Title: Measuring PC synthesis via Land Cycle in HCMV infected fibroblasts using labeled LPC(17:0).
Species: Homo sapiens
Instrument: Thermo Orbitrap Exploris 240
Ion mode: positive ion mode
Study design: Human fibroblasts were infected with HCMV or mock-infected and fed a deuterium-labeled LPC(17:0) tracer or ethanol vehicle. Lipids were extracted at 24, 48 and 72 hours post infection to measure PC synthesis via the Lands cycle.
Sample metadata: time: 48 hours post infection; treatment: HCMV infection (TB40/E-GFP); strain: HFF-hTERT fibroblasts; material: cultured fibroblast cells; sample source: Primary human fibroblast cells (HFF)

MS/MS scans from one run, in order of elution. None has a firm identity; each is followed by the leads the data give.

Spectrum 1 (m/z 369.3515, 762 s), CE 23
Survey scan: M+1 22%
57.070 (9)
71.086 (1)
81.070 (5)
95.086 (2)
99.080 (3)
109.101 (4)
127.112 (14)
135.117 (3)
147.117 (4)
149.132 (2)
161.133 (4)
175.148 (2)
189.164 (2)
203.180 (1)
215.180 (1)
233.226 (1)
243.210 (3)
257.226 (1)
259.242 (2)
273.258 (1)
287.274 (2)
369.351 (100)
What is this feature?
Composition C27H45+; not identified further. (p = 1.00).
Assigned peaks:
m/z 57.070 C4H9+
m/z 71.086 C5H11+
m/z 81.070 C6H9+
m/z 95.086 C7H11+
m/z 109.101 C8H13+
m/z 135.117 C10H15+
m/z 147.117 C11H15+
m/z 149.132 C11H17+
m/z 161.133 C12H17+
m/z 175.148 C13H19+ (loss of C14H26)
m/z 189.164 C14H21+ (loss of C13H24)
m/z 203.180 C15H23+ (loss of C12H22)
m/z 215.180 C16H23+ (loss of C11H22)
m/z 233.226 C17H29+ (loss of C10H16)
m/z 243.210 C18H27+ (loss of C9H18)
m/z 257.226 C19H29+ (loss of C8H16)
m/z 259.242 C19H31+ (loss of C8H14)
m/z 273.258 C20H33+ (loss of C7H12)
m/z 287.274 C21H35+ (loss of C6H10)
m/z 369.351 precursor

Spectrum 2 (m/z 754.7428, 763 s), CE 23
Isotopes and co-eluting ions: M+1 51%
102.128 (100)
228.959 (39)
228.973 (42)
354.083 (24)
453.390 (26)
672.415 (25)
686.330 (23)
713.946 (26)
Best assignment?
Tentative composition C51H96NO2+. Some main peaks are unassigned, so the spectrum may be mixed.

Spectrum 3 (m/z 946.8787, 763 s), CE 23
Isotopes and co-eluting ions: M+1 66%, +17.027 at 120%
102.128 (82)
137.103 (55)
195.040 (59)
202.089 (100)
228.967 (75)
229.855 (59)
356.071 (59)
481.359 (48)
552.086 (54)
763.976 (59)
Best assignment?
Tentative composition C60H116NO6+. Some main peaks are unassigned, so the spectrum may be mixed.

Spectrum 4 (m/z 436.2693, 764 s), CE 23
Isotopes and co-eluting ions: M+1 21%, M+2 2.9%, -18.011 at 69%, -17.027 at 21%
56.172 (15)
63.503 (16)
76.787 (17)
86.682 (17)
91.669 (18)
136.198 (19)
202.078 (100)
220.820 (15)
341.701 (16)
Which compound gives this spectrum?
Tentative composition C24H38NO6+. Some main peaks are unassigned, so the spectrum may be mixed.

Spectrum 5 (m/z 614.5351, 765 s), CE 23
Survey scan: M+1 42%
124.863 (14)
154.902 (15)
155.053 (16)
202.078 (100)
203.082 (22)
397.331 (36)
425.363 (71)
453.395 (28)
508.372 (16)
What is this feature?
Composition C36H72NO6+; not identified further.

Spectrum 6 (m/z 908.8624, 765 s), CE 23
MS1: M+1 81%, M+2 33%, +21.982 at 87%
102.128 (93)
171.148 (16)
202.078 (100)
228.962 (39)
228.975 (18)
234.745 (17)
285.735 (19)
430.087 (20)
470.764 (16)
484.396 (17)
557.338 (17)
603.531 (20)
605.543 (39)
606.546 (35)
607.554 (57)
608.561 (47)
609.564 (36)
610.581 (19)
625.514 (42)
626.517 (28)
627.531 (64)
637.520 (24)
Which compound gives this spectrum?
Composition C57H114NO6+; not identified further.

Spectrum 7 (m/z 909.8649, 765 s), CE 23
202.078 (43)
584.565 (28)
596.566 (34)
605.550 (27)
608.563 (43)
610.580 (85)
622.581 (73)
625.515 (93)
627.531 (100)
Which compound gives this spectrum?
Composition C57H114NO6+; not identified further. What was isolated is the M+1 isotope of that ion. The spectrum may be mixed.

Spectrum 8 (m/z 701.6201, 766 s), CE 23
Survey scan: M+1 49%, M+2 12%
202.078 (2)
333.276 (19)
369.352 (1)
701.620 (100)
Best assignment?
A weak lead: CE 20:1, C47H82O2, [M+Na]+. This ion alone may not settle the call. (p = 0.69).
Assigned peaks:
m/z 333.276 C20H38NaO2+
m/z 369.352 C27H45+
m/z 701.620 precursor

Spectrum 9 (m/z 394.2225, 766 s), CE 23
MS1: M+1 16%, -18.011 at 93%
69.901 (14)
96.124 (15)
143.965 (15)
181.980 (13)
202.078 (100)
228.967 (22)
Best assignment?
Tentative composition C21H32NO6+. This scan alone may not settle the call. (p = 0.85).
Structure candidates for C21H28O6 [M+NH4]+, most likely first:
0.14 Bisphenol A bis(2,3-dihydroxypropyl) ether, CC(C)(c1ccc(OCC(O)CO)cc1)c1ccc(OCC(O)CO)cc1
0.86 not listed
Assigned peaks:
m/z 202.078 C16H10+•

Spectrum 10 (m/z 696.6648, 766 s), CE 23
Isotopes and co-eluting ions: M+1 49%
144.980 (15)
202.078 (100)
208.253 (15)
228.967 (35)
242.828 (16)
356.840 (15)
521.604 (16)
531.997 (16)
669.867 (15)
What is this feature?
Tentative composition C47H86NO2+.

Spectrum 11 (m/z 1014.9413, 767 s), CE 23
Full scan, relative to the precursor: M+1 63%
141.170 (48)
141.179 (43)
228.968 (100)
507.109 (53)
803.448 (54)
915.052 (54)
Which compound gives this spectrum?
Tentative composition C65H124NO6+. Some main peaks are unassigned, so the spectrum may be mixed.

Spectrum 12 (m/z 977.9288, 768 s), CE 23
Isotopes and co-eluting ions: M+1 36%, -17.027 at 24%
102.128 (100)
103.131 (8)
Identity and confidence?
Tentative composition C62H122NO6+. What was isolated is the M+1 isotope of that ion. (p = 0.80)

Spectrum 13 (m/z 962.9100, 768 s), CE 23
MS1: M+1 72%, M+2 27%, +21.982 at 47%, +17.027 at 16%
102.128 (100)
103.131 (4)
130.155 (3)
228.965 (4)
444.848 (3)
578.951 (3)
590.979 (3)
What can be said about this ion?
Tentative composition C61H120NO6+. This scan alone may not settle the call. (p = 0.81)

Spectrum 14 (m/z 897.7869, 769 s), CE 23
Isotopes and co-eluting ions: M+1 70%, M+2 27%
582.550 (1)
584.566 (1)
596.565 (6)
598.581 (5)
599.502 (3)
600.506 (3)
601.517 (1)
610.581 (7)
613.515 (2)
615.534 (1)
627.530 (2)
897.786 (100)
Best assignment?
Tentative composition C56H106NaO6+.

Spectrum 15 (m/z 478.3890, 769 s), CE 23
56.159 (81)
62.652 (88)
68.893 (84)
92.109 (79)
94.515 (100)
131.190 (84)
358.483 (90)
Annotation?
Tentative composition C29H52NO4+. This scan alone may not settle the call. Some main peaks are unassigned, so the spectrum may be mixed. The spectrum may be mixed.

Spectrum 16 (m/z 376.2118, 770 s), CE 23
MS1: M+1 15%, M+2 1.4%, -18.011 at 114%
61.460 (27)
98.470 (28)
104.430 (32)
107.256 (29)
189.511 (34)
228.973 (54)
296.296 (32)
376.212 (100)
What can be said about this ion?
Tentative composition C21H30NO5+. This scan alone may not settle the call. Some main peaks are unassigned, so the spectrum may be mixed.

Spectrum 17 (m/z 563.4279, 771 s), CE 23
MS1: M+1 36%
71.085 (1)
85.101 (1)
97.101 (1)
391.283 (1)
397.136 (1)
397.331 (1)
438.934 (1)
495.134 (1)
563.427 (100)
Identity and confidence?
Tentative composition C32H60NaO6+.
Assigned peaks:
m/z 71.085 C5H11+
m/z 85.101 C6H13+
m/z 97.101 C7H13+
m/z 391.283 C22H40NaO4+ (loss of C10H20O2)
m/z 397.331 C24H45O4+ (loss of C8H15NaO2)
m/z 563.427 precursor

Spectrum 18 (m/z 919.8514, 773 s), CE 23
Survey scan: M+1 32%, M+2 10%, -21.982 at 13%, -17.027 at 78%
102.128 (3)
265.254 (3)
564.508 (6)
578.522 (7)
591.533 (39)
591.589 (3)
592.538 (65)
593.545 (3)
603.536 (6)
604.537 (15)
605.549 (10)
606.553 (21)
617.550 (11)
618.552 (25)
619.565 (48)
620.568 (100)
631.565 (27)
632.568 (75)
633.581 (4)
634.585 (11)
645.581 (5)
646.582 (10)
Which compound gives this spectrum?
Composition C58H112NO6+; not identified further. What was isolated is the M+1 isotope of that ion.

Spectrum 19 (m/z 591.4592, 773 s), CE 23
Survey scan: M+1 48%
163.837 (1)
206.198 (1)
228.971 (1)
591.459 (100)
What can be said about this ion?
Composition C34H64NaO6+; not identified further. This ion alone may not settle the call.

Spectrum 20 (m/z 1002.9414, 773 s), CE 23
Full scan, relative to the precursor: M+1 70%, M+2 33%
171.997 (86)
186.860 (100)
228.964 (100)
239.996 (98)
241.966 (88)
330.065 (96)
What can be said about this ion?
Tentative composition C64H124NO6+. Some main peaks are unassigned, so the spectrum may be mixed.

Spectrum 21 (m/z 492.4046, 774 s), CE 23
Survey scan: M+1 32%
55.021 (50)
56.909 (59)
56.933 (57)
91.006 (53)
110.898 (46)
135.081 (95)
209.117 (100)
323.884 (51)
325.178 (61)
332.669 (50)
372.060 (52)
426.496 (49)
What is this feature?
Tentative composition C30H54NO4+. Some main peaks are unassigned, so the spectrum may be mixed.

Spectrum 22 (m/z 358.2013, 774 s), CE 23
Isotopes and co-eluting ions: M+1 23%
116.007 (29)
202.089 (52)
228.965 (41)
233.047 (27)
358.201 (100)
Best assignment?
Tentative composition C21H28NO4+.
